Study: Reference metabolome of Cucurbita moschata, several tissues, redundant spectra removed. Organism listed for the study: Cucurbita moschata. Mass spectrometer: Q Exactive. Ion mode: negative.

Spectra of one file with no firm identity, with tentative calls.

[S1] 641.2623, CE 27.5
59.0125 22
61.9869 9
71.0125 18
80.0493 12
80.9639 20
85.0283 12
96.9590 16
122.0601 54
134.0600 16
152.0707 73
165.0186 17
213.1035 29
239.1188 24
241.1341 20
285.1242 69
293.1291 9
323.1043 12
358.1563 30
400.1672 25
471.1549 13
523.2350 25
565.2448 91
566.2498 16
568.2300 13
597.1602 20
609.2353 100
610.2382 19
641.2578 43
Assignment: [M-H]- of C35H38N4O8; a weak lead is Ep-PxB-6, C=CC1=C(C)C(=Cc2[nH]c(C3c4[nH]c(Cc5[nH]c(C=O)c(C)c5CCO)c(C)c4C(=O)C3C(=O)OC)c(CCC(=O)O)c2C)NC1=O or something close to it. Class: Tetrapyrroles and derivatives. Confidence 0.58.
Chance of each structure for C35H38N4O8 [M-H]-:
Ep-PxB-6, C=CC1=C(C)C(=Cc2[nH]c(C3c4[nH]c(Cc5[nH]c(C=O)c(C)c5CCO)c(C)c4C(=O)C3C(=O)OC)c(CCC(=O)O)c2C)NC1=O (26%)
something else (74%)
Annotated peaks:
122.0601: C5H6N4-•
134.0600: C6H6N4-•
152.0707: C6H8N4O-•
213.1035: C13H13N2O-
239.1188: C15H15N2O-
323.1043: C18H15N2O4-
358.1563: C22H20N3O2-
400.1672: C24H22N3O3-
471.1549: C22H23N4O8- (loss of C13H14)
609.2353: C34H33N4O7- (loss of CH4O)
641.2578: C35H37N4O8- precursor

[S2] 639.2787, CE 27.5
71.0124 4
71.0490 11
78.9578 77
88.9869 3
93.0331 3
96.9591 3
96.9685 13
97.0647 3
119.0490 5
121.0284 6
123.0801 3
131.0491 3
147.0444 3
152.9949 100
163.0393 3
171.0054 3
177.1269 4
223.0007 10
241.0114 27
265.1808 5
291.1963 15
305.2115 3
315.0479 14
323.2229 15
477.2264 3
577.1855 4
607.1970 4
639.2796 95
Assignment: Best ion formula, uncertain: C28H48O14P-.

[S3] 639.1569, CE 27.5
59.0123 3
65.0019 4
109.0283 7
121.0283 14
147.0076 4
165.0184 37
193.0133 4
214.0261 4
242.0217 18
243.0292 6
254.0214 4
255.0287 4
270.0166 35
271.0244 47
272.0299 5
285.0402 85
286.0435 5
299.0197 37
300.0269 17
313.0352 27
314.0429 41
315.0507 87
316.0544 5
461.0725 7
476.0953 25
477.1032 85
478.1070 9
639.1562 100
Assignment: Likely formula C28H32O17 ([M-H]-, ion C28H31O17-).

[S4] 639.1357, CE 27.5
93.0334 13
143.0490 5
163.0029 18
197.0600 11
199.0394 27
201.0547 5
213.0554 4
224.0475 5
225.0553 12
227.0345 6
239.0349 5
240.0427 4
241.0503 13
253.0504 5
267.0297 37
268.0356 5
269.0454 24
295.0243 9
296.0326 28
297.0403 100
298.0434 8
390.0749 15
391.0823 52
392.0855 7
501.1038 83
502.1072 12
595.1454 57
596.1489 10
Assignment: Likely formula C31H28O15 ([M-H]-, ion C31H27O15-). Confidence 0.97.
Chance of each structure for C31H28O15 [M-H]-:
O=C(O)CC(=O)OCC1OC(Oc2c(-c3ccc(O)cc3)oc3c(Cc4ccc(O)cc4)c(O)cc(O)c3c2=O)C(O)C(O)C1O (in silico) (13%)
O=C(O)CC(=O)OCC1OC(Oc2cc3oc(-c4ccc(O)cc4)c(O)c(=O)c3c(O)c2Cc2ccc(O)cc2)C(O)C(O)C1O (in silico) (3%)
something else (84%)
Annotated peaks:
213.0554: C13H9O3-
241.0503: C14H9O4-
253.0504: C15H9O4-
269.0454: C15H9O5-
390.0749: C22H14O7-•
391.0823: C22H15O7-
501.1038: C24H21O12- (loss of C7H6O3)
595.1454: C30H27O13- (loss of CO2)

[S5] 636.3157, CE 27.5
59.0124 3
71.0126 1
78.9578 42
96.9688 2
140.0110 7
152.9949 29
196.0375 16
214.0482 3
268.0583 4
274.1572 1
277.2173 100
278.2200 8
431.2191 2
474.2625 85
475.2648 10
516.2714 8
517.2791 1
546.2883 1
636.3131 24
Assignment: Likely Hexosyl LPE 18:3, CCC=CCC=CCC=CCCCCCCCC(=O)OC(CO)COP(=O)(O)OCCNC1OC(CO)C(O)C(O)C1O or a close isomer (C29H52NO12P, [M-H]-). Class: Glycerophospholipids. Confidence 0.77.
Chance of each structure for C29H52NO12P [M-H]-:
Hexosyl LPE 18:3, CCC=CCC=CCC=CCCCCCCCC(=O)OC(CO)COP(=O)(O)OCCNC1OC(CO)C(O)C(O)C1O (21%)
CCC=CCC=CCC=CCCCCCCCC(=O)OCC(O)COP(=O)(O)OCCNCC1(O)OCC(O)C(O)C1O (in silico) (3%)
something else (76%)
Annotated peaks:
196.0375: C9H8O5-•
277.2173: C18H29O2-
474.2625: C23H41NO7P- (loss of C6H10O5)
636.3131: C29H51NO12P- precursor

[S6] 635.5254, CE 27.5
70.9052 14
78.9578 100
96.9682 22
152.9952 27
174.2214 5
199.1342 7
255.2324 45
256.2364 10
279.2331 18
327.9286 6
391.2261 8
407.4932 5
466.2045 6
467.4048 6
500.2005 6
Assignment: Best ion formula, uncertain: C39H71O6-. Some main peaks are unassigned, so the spectrum may be mixed.

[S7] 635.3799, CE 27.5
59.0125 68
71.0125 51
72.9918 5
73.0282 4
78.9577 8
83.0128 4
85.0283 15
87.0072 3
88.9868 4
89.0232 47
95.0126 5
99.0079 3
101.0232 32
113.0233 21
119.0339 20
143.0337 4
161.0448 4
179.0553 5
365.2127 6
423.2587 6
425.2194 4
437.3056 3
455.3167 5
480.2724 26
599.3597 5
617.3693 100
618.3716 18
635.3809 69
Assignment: Likely formula C35H56O10 ([M-H]-, ion C35H55O10-).

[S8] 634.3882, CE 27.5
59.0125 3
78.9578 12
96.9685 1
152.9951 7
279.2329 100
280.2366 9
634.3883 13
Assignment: Probably PE O-30:7, C35H58NO7P, as [M-H]-. Confidence 0.74.
Annotated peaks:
279.2329: C18H31O2-
634.3883: C35H57NO7P- precursor

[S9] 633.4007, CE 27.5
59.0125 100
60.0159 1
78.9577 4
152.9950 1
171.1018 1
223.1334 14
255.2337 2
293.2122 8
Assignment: Best ion formula, uncertain: C36H57O9-.

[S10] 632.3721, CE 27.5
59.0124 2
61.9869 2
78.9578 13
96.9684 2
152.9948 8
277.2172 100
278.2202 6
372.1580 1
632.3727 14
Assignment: Probably LPE 30:8, C35H56NO7P, as [M-H]-. Confidence 0.82.
Annotated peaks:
277.2172: C18H29O2-
632.3727: C35H55NO7P- precursor

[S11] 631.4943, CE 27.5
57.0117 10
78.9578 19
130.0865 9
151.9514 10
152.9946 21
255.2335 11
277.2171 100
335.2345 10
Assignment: Best ion formula, uncertain: C39H67O6-.
Annotated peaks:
255.2335: C16H31O2-
277.2171: C18H29O2-

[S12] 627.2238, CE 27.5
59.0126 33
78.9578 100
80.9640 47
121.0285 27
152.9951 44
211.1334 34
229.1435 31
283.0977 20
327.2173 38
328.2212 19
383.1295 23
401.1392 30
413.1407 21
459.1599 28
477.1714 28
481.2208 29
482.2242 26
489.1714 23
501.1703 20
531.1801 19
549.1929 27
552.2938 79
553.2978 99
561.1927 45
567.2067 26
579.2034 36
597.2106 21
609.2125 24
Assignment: Best ion formula, uncertain: C36H35O10-.

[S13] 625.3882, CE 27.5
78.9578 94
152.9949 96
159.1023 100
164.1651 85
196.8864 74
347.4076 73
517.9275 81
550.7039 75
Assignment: Best ion formula, uncertain: C34H58O8P-.

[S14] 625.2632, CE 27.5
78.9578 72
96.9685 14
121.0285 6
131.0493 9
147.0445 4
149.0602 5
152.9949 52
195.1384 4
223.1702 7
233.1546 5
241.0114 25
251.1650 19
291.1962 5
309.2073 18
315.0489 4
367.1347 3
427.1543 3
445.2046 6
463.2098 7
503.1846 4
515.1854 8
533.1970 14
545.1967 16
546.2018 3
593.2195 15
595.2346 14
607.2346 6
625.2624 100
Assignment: Likely formula C27H47O14P ([M-H]-, ion C27H46O14P-).

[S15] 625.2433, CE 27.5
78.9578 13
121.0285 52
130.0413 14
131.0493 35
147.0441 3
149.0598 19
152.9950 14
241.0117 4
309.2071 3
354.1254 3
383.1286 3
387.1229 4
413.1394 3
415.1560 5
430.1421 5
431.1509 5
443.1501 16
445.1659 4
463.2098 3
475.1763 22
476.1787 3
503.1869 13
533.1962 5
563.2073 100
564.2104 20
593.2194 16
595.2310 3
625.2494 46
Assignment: Formula candidates: C31H38N4O8P- (score 0.23, explains 89%). Neutral losses: CH4O to 593.2194. Small ions: 130.0413 C7H4N3-.

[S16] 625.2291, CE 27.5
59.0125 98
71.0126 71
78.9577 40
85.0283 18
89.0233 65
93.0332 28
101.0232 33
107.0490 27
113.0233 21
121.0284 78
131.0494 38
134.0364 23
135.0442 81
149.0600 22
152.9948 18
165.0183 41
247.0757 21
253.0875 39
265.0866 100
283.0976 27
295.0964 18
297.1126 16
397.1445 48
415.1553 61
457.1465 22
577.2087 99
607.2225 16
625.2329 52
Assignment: Unassigned.

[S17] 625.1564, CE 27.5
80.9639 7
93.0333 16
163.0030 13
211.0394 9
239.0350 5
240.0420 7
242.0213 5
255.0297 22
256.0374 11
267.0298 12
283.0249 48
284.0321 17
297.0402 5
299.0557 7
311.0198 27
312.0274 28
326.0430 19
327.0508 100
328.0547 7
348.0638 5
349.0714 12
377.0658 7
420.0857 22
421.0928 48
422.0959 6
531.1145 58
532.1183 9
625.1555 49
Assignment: Likely formula C31H30O14 ([M-H]-, ion C31H29O14-). Confidence 0.74.
Annotated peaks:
420.0857: C23H16O8-•
421.0928: C23H17O8-
531.1145: C25H23O13- (loss of C6H6O)
625.1555: C31H29O14- precursor

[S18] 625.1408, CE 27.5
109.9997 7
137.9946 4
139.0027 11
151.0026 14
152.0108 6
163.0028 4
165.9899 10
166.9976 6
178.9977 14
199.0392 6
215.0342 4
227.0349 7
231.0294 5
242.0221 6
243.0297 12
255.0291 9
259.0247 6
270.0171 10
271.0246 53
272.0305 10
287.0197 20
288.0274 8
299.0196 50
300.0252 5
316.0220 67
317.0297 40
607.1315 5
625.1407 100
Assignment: The ion is C27H29O17-.

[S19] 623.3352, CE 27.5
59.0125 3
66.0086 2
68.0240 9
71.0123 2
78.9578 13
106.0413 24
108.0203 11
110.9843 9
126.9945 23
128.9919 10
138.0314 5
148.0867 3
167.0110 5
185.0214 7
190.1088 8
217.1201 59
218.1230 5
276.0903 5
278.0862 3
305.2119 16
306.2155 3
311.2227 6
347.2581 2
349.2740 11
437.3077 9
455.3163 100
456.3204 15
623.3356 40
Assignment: Small ions: 138.0314 C5H4N3O2-, 108.0203 C4H2N3O-, 106.0413 C5H4N3-.
